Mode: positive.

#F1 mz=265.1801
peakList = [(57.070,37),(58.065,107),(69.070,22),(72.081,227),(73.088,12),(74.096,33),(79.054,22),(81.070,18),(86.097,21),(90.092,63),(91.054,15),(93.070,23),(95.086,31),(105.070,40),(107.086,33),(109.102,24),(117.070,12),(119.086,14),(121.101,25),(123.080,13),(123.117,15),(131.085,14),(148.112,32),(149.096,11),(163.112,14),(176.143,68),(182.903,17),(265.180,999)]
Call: Ion formula probably C16H25O3+. This spectrum alone may not be enough to confirm it. Retention 426 s.

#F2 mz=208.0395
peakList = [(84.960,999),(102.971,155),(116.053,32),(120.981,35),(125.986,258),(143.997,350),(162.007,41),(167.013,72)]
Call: Reads as calcium adduct ion (CaC7H10N3O2+). (p = 0.80). Retention 431 s.

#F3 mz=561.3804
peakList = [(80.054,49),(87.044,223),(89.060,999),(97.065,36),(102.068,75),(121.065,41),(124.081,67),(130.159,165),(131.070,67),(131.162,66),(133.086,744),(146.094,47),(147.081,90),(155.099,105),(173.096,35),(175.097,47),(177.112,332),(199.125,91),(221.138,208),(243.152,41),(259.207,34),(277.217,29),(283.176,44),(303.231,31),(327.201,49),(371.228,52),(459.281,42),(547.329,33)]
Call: By mass alone: 130.159 C8H20N+, 89.060 C4H9O2+, 87.044 C4H7O2+. Commonly read as 89.060 (polyethylene glycol unit), though other structures fit. Retention 436 s.

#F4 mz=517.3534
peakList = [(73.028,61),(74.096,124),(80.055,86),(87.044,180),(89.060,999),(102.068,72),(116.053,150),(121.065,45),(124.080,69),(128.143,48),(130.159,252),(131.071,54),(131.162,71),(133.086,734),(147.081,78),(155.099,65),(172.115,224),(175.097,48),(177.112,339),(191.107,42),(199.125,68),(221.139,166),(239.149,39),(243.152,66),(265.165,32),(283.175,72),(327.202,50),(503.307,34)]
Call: Likely formula C31H48O6 ([M+H]+, ion C31H49O6+). A better scan would help confirm this. (p = 0.70). Retention 437 s.
Annotated peaks: 73.028 C3H5O2+; 87.044 C4H7O2+; 121.065 C8H9O+; 131.071 C6H11O3+; 147.081 C10H11O+; 175.097 C8H15O4+; 191.107 C12H15O2+

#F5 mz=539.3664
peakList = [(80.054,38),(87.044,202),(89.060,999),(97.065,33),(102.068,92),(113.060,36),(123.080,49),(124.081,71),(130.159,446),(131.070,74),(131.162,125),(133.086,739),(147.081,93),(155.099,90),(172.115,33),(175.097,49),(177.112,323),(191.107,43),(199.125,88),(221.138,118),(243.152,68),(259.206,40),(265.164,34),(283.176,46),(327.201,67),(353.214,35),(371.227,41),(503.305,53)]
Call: By mass alone: 130.159 C8H20N+, 89.060 C4H9O2+, 87.044 C4H7O2+. Commonly read as 89.060 (polyethylene glycol unit), though other structures fit. Retention 437 s.

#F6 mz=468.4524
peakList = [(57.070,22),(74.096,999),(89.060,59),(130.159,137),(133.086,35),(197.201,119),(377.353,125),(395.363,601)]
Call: By mass alone: 130.159 C8H20N+, 89.060 C4H9O2+, 74.096 C4H12N+. Tentative formulas, best first: C28H58N3O2+ (85% of fragment height). Retention 438 s.

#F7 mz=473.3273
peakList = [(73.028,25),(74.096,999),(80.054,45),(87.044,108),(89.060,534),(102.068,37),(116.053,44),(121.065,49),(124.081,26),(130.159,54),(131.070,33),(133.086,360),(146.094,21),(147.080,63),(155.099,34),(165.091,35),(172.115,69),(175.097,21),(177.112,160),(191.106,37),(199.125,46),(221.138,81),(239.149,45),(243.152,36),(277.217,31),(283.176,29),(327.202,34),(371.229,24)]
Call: Likely formula C29H44O5 ([M+H]+, ion C29H45O5+). (p = 0.74). Retention 439 s.
Annotated peaks: 87.044 C4H7O2+; 121.065 C8H9O+; 147.080 C10H11O+

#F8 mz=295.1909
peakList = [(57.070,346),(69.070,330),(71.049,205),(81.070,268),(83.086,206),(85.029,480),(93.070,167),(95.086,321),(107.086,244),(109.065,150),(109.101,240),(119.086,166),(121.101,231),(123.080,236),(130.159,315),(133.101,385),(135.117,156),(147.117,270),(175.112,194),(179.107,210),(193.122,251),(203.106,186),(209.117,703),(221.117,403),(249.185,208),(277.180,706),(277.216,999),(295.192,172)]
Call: Likely formula C17H26O4 ([M+H]+, ion C17H27O4+). (p = 0.83). Retention 439 s.
Annotated peaks: 57.070 C4H9+; 69.070 C5H9+; 71.049 C4H7O+; 81.070 C6H9+; 83.086 C6H11+; 85.029 C4H5O2+; 93.070 C7H9+; 95.086 C7H11+; 107.086 C8H11+ (loss of C9H16O4); 109.065 C7H9O+ (loss of C10H18O3); 109.101 C8H13+ (loss of C9H14O4); 119.086 C9H11+ (loss of C8H16O4); 121.101 C9H13+ (loss of C8H14O4); 123.080 C8H11O+ (loss of C9H16O3); 133.101 C10H13+ (loss of C7H14O4); 135.117 C10H15+ (loss of C7H12O4); 147.117 C11H15+ (loss of C6H12O4); 175.112 C12H15O+ (loss of C5H12O3); 179.107 C11H15O2+ (loss of C6H12O2); 193.122 C12H17O2+ (loss of C5H10O2); 209.117 C12H17O3+ (loss of C5H10O); 221.117 C13H17O3+ (loss of C4H10O); 249.185 C16H25O2+ (loss of CH2O2); 277.180 C17H25O3+ (loss of H2O); 295.192 C17H27O4+ precursor

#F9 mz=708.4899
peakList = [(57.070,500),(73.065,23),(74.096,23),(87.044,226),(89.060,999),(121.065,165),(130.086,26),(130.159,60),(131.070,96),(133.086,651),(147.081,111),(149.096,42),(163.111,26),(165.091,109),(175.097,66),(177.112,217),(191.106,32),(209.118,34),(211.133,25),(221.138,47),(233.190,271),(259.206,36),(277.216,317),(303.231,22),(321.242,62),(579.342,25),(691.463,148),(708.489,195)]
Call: Tentatively Octoxynol-11, CC(C)(C)CC(C)(C)c1ccc(OCCOCCOCCOCCOCCOCCOCCOCCOCCOCCOCCO)cc1 (C36H66O12, [M+NH4]+). (p = 0.65). Retention 448 s.
Possible structures for C36H66O12 [M+NH4]+ (probability): Octoxynol-11, CC(C)(C)CC(C)(C)c1ccc(OCCOCCOCCOCCOCCOCCOCCOCCOCCOCCOCCO)cc1 (0.65); CCCCCCCCc1ccc(OCCOCCOCCOCCOCCOCCOCCOCCOCCOCCOCCO)cc1 (0.03); none of these (0.32)
Annotated peaks: 57.070 C4H9+; 87.044 C4H7O2+; 89.060 C4H9O2+; 121.065 C8H9O+; 131.070 C6H11O3+; 133.086 C6H13O3+; 147.081 C10H11O+; 149.096 C10H13O+; 165.091 C10H13O2+; 175.097 C8H15O4+; 177.112 C8H17O4+; 221.138 C10H21O5+; 233.190 C16H25O+; 277.216 C18H29O2+; 321.242 C20H33O3+; 691.463 C36H67O12+ (loss of NH3); 708.489 C36H70NO12+ precursor

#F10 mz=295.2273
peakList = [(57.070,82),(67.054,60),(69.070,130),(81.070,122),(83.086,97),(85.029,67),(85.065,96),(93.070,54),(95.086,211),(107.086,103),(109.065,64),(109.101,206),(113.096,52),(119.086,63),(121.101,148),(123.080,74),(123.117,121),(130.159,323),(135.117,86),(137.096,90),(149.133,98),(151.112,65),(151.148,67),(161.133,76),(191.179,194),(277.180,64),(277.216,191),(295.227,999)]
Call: Ion formula C18H31O3+; adduct and structure open. (p = 1.00). Retention 448 s.
Annotated peaks: 57.070 C4H9+; 67.054 C5H7+; 69.070 C5H9+; 81.070 C6H9+; 83.086 C6H11+; 85.029 C4H5O2+; 85.065 C5H9O+; 93.070 C7H9+; 95.086 C7H11+; 107.086 C8H11+ (loss of C10H20O3); 109.065 C7H9O+ (loss of C11H22O2); 109.101 C8H13+ (loss of C10H18O3); 113.096 C7H13O+ (loss of C11H18O2); 119.086 C9H11+ (loss of C9H20O3); 121.101 C9H13+ (loss of C9H18O3); 123.080 C8H11O+ (loss of C10H20O2); 123.117 C9H15+ (loss of C9H16O3); 135.117 C10H15+ (loss of C8H16O3); 137.096 C9H13O+ (loss of C9H18O2); 149.133 C11H17+ (loss of C7H14O3); 151.112 C10H15O+ (loss of C8H16O2); 151.148 C11H19+ (loss of C7H12O3); 161.133 C12H17+ (loss of C6H14O3); 191.179 C14H23+ (loss of C4H8O3); 277.216 C18H29O2+ (loss of H2O); 295.227 C18H31O3+ precursor

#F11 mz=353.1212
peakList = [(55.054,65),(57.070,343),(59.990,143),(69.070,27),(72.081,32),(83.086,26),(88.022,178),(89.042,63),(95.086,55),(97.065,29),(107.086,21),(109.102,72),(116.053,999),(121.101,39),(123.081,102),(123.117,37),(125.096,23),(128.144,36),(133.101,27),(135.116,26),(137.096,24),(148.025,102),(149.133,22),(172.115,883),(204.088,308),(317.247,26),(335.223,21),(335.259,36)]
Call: By mass alone: 109.102 C8H13+, 95.086 C7H11+, 57.070 C4H9+, 55.054 C4H7+. Tentative formulas, best first: C13H25N2O5S2+ (97% of fragment height). Retention 450 s.

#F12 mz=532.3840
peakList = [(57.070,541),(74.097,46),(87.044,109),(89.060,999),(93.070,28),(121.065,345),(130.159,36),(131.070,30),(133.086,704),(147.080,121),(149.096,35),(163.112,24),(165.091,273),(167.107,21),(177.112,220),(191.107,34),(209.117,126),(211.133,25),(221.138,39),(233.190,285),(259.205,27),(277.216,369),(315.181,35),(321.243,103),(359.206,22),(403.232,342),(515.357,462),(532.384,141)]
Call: Tentatively CC(C)(C)CC(C)(C)c1ccc(OCCOCCOCCOCCOCCOCCOCCO)cc1 (C28H50O8, [M+NH4]+). (p = 0.66). Retention 450 s.
Possible structures for C28H50O8 [M+NH4]+ (probability): CC(C)(C)CC(C)(C)c1ccc(OCCOCCOCCOCCOCCOCCOCCO)cc1 (0.66); none of these (0.34)
Annotated peaks: 57.070 C4H9+; 87.044 C4H7O2+; 121.065 C8H9O+; 147.080 C10H11O+; 165.091 C10H13O2+; 209.117 C12H17O3+; 233.190 C16H25O+; 277.216 C18H29O2+; 403.232 C20H35O8+ (loss of C8H19N); 515.357 C28H51O8+ (loss of NH3); 532.384 C28H54NO8+ precursor

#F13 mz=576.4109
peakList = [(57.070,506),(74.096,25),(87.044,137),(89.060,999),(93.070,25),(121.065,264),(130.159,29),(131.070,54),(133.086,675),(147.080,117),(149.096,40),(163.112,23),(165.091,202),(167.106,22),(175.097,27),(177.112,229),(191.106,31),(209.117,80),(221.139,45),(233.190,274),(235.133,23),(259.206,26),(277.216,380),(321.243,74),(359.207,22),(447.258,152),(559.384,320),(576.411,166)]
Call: Tentatively Anapoe-X-114, CC(C)(C)CC(C)(C)c1ccc(OCCOCCOCCOCCOCCOCCOCCOCCO)cc1 (C30H54O9, [M+NH4]+). (p = 0.54). Retention 451 s.
Possible structures for C30H54O9 [M+NH4]+ (probability): Anapoe-X-114, CC(C)(C)CC(C)(C)c1ccc(OCCOCCOCCOCCOCCOCCOCCOCCO)cc1 (0.54); CCCCCCCCc1ccc(OCCOCCOCCOCCOCCOCCOCCOCCO)cc1 (0.11); none of these (0.35)
Annotated peaks: 57.070 C4H9+; 87.044 C4H7O2+; 89.060 C4H9O2+; 121.065 C8H9O+; 131.070 C6H11O3+; 133.086 C6H13O3+; 147.080 C10H11O+; 165.091 C10H13O2+; 177.112 C8H17O4+; 209.117 C12H17O3+; 221.139 C10H21O5+; 233.190 C16H25O+; 277.216 C18H29O2+; 447.258 C22H39O9+ (loss of C8H19N); 559.384 C30H55O9+ (loss of NH3); 576.411 C30H58NO9+ precursor

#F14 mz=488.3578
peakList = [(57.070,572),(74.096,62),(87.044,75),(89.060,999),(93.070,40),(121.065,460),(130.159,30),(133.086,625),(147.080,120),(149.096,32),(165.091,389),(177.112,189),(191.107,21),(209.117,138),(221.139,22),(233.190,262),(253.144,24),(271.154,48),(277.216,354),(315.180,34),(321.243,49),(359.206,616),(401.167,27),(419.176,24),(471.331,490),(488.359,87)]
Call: [M+NH4]+ of C26H46O7, probably CC(C)(C)CC(C)(C)c1ccc(OCCOCCOCCOCCOCCOCCO)cc1. Likely class: Benzene and substituted derivatives. (p = 0.78). Retention 451 s.
Possible structures for C26H46O7 [M+NH4]+ (probability): CC(C)(C)CC(C)(C)c1ccc(OCCOCCOCCOCCOCCOCCO)cc1 (0.78); none of these (0.22)
Annotated peaks: 57.070 C4H9+ (*C(C)(C)C); 87.044 C4H7O2+; 121.065 C8H9O+; 147.080 C10H11O+; 165.091 C10H13O2+; 209.117 C12H17O3+; 233.190 C16H25O+ (*CCOc1ccc(C(C)(C)CC(C)(C)C)cc1); 271.154 C14H23O5+; 359.206 C18H31O7+ (*c1ccc(OCCOCCOCCOCCOCCOCCO)cc1); 471.331 C26H47O7+ (loss of NH3); 488.359 C26H50NO7+ precursor

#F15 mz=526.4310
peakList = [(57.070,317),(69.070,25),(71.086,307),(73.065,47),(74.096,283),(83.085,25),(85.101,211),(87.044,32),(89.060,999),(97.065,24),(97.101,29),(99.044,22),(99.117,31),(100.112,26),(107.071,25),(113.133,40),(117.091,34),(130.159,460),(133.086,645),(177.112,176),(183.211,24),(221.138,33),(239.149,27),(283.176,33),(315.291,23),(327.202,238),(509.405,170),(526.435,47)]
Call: Ion formula probably C27H60NO8+. (p = 0.74). Retention 451 s.
Annotated peaks: 57.070 C4H9+; 71.086 C5H11+; 73.065 C4H9O+; 85.101 C6H13+; 113.133 C8H17+; 327.202 C14H31O8+ (loss of C13H29N); 509.405 C27H57O8+ (loss of NH3); 526.435 C27H60NO8+ precursor

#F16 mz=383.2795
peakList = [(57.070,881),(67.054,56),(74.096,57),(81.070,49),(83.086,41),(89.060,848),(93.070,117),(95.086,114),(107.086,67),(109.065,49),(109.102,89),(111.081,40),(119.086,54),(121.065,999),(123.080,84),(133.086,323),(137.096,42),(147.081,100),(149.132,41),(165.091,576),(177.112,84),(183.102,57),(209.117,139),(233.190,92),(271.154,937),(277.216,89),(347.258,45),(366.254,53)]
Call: [M+H]+ of C22H38O5, probably Triton X-45(n=4), CC(C)(C)CC(C)(C)c1ccc(OCCOCCOCCOCCO)cc1. (p = 0.76). Retention 452 s.
Possible structures for C22H38O5 [M+H]+ (probability): Triton X-45(n=4), CC(C)(C)CC(C)(C)c1ccc(OCCOCCOCCOCCO)cc1 (0.76); none of these (0.24)
Annotated peaks: 57.070 C4H9+ (*C(C)(C)C); 67.054 C5H7+; 81.070 C6H9+; 83.086 C6H11+; 93.070 C7H9+; 95.086 C7H11+; 107.086 C8H11+; 109.065 C7H9O+; 109.102 C8H13+; 119.086 C9H11+; 121.065 C8H9O+; 123.080 C8H11O+; 137.096 C9H13O+; 147.081 C10H11O+; 149.132 C11H17+; 165.091 C10H13O2+; 183.102 C10H15O3+; 209.117 C12H17O3+ (loss of C10H22O2); 233.190 C16H25O+ (*CCOc1ccc(C(C)(C)CC(C)(C)C)cc1); 271.154 C14H23O5+ (*c1ccc(OCCOCCOCCOCCO)cc1); 277.216 C18H29O2+ (*CCOCCOc1ccc(C(C)(C)CC(C)(C)C)cc1); 347.258 C22H35O3+ (loss of 2 H2O)

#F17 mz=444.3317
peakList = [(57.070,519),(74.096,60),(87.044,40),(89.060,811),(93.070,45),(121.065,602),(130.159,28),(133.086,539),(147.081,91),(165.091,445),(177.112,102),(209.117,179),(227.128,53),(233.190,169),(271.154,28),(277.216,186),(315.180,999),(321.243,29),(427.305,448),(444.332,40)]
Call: [M+NH4]+ of C24H42O6, probably CC(C)(C)CC(C)(C)c1ccc(OCCOCCOCCOCCOCCO)cc1. (p = 0.77). Retention 453 s.
Possible structures for C24H42O6 [M+NH4]+ (probability): CC(C)(C)CC(C)(C)c1ccc(OCCOCCOCCOCCOCCO)cc1 (0.77); none of these (0.23)
Annotated peaks: 57.070 C4H9+ (*C(C)(C)C); 93.070 C7H9+; 121.065 C8H9O+; 147.081 C10H11O+; 165.091 C10H13O2+; 209.117 C12H17O3+; 227.128 C12H19O4+; 233.190 C16H25O+ (*CCOc1ccc(C(C)(C)CC(C)(C)C)cc1); 315.180 C16H27O6+ (*c1ccc(OCCOCCOCCOCCOCCO)cc1); 427.305 C24H43O6+ (loss of NH3); 444.332 C24H46NO6+ precursor

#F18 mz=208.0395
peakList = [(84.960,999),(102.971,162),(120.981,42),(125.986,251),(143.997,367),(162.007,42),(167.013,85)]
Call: Reads as calcium adduct ion (CaC7H10N3O2+). (p = 0.80). Retention 453 s.

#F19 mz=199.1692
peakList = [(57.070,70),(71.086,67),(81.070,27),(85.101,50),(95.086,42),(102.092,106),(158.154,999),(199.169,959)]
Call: Likely formula C12H22O2 ([M+H]+, ion C12H23O2+). Some main peaks are unassigned, so the spectrum may be mixed. Retention 455 s.

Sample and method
Study organism: Cyanobacteria
MS platform: Q Exactive
Study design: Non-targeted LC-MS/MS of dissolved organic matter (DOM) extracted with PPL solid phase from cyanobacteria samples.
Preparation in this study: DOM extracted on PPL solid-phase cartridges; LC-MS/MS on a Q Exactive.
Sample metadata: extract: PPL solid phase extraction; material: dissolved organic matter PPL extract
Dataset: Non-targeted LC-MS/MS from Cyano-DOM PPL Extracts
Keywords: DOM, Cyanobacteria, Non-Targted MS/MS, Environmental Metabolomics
